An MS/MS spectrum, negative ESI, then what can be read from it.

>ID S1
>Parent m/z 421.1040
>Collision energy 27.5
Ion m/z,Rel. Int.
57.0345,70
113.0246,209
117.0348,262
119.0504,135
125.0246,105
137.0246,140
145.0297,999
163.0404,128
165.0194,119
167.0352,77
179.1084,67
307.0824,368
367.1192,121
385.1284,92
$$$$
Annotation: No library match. Candidate ion formulas, none certain: C14H21N4O9S-, score 0.09. Fragments with one fitting formula: 125.0246 C6H5O3-, 113.0246 C5H5O3-, 57.0345 C3H5O-. Often a marker: 113.0246 (hexuronic acid or hexose fragment); isomers are possible.

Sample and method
Source given for the study: Schisandra chinensis
MS platform: Q Exactive
Study: Reference metabolome of Schisandra chinensis, several tissues, redundant spectra removed
